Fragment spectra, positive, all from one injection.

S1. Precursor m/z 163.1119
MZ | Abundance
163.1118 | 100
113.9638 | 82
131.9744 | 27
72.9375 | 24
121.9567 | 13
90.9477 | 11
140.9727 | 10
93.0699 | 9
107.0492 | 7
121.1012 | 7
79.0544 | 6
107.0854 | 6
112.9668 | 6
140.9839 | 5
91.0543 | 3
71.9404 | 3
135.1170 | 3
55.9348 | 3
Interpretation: Best ion formula, uncertain: C11H15O+. Much of the strong signal is not assigned to this ion. RT = 339 s

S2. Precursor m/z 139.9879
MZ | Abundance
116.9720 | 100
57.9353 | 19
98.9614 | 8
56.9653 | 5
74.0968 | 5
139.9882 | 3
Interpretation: Likely inorganic or metal-containing ion. This scan alone may not settle the call. RT = 332 s

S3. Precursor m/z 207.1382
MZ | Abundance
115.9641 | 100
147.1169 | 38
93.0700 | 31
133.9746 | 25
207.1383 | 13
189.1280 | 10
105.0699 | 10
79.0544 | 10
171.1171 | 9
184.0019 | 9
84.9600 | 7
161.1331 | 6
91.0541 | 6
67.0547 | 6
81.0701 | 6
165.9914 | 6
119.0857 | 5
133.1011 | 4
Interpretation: Composition C13H19O2+; not identified further. Much of the strong signal is not assigned to this ion. RT = 353 s

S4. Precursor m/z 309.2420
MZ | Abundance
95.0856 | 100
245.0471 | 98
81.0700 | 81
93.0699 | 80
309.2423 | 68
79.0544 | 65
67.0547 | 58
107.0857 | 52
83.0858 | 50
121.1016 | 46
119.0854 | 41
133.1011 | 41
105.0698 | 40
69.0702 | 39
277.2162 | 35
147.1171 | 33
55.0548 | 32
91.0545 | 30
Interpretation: Best ion formula, uncertain: C19H33O3+. RT = 346 s.
Annotated peaks: 55.0548 C4H7+ | 67.0547 C5H7+ | 69.0702 C5H9+ | 79.0544 C6H7+ | 81.0700 C6H9+ | 83.0858 C6H11+ | 91.0545 C7H7+ | 93.0699 C7H9+ | 95.0856 C7H11+ | 105.0698 C8H9+ | 107.0857 C8H11+ | 119.0854 C9H11+ | 121.1016 C9H13+ | 133.1011 C10H13+ | 147.1171 C11H15+ | 277.2162 C18H29O2+ loss of CH4O | 309.2423 C19H33O3+ precursor

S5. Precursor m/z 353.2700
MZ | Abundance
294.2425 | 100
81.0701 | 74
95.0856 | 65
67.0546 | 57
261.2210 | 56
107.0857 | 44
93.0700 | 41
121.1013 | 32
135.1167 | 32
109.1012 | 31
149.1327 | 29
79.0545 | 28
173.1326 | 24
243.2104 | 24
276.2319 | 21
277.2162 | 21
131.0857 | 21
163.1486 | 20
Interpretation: Best ion formula, uncertain: C21H37O4+. RT = 335 s.
Annotated peaks: 67.0546 C5H7+ | 79.0545 C6H7+ | 81.0701 C6H9+ | 93.0700 C7H9+ | 95.0856 C7H11+ | 107.0857 C8H11+ | 109.1012 C8H13+ | 121.1013 C9H13+ | 131.0857 C10H11+ | 135.1167 C10H15+ | 149.1327 C11H17+ | 163.1486 C12H19+ | 173.1326 C13H17+ | 243.2104 C18H27+ | 261.2210 C18H29O+ loss of C3H8O3 | 277.2162 C18H29O2+ loss of C3H8O2

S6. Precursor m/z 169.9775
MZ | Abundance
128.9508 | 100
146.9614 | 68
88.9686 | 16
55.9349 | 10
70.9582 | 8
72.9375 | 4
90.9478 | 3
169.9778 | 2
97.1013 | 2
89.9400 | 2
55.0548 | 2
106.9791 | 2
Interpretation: Likely inorganic or metal-containing ion. RT = 350 s

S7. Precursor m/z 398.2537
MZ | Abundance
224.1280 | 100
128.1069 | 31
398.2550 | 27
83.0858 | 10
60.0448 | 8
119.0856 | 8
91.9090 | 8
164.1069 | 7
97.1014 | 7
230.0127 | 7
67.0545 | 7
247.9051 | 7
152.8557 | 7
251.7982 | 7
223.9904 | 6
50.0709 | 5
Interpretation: Best ion formula, uncertain: C21H36NO6+. RT = 337 s.
Annotated peaks: 60.0448 C2H6NO+ | 67.0545 C5H7+ | 83.0858 C6H11+ | 97.1014 C7H13+ | 119.0856 C9H11+ | 128.1069 C7H14NO+ | 164.1069 C10H14NO+ | 224.1280 C12H18NO3+ | 398.2550 C21H36NO6+ precursor

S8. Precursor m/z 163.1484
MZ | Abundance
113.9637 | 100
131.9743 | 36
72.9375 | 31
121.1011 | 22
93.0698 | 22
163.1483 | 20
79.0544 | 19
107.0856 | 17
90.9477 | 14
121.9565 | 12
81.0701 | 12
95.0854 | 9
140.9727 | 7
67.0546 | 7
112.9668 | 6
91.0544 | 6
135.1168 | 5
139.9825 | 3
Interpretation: Best ion formula, uncertain: C12H19+. Much of the strong signal is not assigned to this ion. RT = 354 s

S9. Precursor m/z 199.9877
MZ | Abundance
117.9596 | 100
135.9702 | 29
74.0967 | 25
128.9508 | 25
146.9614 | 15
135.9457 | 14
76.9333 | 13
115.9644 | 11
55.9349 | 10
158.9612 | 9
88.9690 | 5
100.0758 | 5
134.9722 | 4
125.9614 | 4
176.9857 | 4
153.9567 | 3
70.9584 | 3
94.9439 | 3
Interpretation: Likely inorganic or metal-containing ion. RT = 343 s

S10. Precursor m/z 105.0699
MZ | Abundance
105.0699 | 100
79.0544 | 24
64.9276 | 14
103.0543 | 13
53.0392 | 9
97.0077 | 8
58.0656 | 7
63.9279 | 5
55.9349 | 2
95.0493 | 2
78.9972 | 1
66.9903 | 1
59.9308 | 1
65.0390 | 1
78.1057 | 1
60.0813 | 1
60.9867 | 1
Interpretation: Composition C8H9+; not identified further. RT = 342 s

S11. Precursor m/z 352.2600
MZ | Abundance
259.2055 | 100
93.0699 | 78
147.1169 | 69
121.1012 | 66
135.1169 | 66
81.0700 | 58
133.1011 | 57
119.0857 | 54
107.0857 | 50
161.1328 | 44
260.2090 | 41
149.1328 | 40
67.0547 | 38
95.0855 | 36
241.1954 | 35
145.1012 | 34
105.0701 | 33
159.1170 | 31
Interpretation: By mass alone: 161.1328 C12H17+, 159.1170 C12H15+, 149.1328 C11H17+, 147.1169 C11H15+, 145.1012 C11H13+, 135.1169 C10H15+, 133.1011 C10H13+, 121.1012 C9H13+, 119.0857 C9H11+, 107.0857 C8H11+, 105.0701 C8H9+, 95.0855 C7H11+, 93.0699 C7H9+, 81.0700 C6H9+, 67.0547 C5H7+. Tentative formulas, best first: C19H34N3O3+ (score 0.39, explains 100%). RT = 341 s

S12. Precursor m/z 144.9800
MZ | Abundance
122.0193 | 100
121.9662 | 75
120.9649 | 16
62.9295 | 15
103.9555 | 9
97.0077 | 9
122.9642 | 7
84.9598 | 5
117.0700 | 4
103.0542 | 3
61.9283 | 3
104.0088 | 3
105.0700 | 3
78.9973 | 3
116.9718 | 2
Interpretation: Likely inorganic or metal-containing ion. RT = 333 s

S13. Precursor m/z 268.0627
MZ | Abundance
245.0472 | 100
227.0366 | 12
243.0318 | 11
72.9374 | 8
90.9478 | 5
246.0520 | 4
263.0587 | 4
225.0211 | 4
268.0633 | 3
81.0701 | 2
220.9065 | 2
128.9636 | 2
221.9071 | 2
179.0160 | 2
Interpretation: Probably not a sample metabolite as such: iron adduct ion, FeC11H18NO3+. RT = 344 s

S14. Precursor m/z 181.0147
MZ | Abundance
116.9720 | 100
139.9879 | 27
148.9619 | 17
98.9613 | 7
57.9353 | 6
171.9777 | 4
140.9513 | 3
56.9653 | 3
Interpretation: Likely inorganic or metal-containing ion. RT = 349 s

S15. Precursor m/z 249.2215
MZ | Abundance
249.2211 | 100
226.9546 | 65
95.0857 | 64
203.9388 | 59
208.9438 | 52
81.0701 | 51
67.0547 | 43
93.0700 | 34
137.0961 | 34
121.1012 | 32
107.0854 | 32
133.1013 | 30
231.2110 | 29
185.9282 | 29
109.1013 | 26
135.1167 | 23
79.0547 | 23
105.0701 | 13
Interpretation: Composition C17H29O+; not identified further. RT = 337 s.
Annotated peaks: 67.0547 C5H7+ | 79.0547 C6H7+ | 81.0701 C6H9+ | 93.0700 C7H9+ | 95.0857 C7H11+ | 105.0701 C8H9+ | 107.0854 C8H11+ | 109.1013 C8H13+ | 121.1012 C9H13+ | 133.1013 C10H13+ | 135.1167 C10H15+ | 137.0961 C9H13O+ | 231.2110 C17H27+ loss of H2O | 249.2211 C17H29O+ precursor

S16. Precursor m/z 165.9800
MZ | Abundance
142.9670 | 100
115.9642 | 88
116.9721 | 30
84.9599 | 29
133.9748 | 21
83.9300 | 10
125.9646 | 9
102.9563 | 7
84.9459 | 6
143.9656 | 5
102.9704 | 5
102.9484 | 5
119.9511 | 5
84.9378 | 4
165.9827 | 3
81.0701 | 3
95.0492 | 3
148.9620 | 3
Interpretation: Likely inorganic or metal-containing ion. RT = 350 s

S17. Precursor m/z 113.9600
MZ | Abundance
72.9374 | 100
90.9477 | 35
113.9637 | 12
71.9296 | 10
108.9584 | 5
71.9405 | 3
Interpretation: Likely inorganic or metal-containing ion. RT = 354 s

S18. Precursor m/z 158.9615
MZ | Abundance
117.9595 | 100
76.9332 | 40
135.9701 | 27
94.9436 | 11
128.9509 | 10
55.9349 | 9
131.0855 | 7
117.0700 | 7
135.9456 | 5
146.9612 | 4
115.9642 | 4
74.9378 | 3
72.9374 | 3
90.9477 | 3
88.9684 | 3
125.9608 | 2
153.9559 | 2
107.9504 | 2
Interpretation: Likely inorganic or metal-containing ion. RT = 351 s

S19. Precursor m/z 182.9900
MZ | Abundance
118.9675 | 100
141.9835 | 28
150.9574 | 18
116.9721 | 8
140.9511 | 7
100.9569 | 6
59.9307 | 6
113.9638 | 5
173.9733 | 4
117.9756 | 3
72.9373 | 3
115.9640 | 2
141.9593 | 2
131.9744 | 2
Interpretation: Likely inorganic or metal-containing ion. RT = 345 s

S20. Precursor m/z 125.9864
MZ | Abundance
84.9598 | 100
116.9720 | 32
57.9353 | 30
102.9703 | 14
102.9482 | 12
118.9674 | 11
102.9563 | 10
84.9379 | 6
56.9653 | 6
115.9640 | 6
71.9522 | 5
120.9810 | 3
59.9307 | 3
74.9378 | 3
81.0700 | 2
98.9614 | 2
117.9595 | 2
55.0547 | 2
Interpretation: Likely inorganic or metal-containing ion. RT = 347 s

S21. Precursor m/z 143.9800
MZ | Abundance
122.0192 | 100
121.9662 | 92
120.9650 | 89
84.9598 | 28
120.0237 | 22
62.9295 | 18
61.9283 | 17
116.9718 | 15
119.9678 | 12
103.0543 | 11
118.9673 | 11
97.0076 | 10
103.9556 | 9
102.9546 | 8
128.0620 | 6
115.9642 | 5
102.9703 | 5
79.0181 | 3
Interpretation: Likely inorganic or metal-containing ion. RT = 333 s

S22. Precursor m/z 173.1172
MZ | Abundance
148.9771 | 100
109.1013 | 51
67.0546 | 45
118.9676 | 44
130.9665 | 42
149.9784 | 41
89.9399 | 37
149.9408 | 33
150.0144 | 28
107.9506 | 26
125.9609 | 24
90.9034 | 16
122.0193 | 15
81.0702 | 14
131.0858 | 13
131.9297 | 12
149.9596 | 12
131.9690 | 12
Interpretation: Ion C9H17O3+, likely [M+H]+ of C9H16O3; structure open. Much of the strong signal is not assigned to this ion. RT = 347 s

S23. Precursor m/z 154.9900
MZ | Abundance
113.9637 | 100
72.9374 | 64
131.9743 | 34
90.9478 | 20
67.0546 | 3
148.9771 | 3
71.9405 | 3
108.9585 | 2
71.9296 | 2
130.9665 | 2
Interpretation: Likely inorganic or metal-containing ion. RT = 346 s

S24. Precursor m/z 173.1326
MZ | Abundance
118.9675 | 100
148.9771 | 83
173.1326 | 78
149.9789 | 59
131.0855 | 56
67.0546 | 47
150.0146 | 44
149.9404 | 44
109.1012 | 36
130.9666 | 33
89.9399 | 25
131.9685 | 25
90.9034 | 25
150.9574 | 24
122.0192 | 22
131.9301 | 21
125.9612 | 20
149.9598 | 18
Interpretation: Composition C13H17+; not identified further. This scan alone may not settle the call. Much of the strong signal is not assigned to this ion. RT = 349 s

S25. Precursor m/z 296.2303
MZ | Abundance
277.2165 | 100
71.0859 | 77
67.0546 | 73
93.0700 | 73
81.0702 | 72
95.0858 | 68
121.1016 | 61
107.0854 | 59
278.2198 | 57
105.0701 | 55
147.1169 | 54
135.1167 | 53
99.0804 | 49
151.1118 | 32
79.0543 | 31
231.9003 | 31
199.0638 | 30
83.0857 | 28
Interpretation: Tentatively the lipid FA 18:3;O (C18H30O3, [M+H]+). The selected precursor is its M+1 isotope peak. RT = 353 s

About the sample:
Organism or sample type: Mus musculus
Mass spectrometer: Q Exactive
This injection: sex: female; extract: methanol-water (1:1); material: ovary; method: C18 reverse phase, positive ESI, Q Exactive
Dataset: ABX 3D Mouse Plates 17-21
Tags: Antibiotics, mouse models
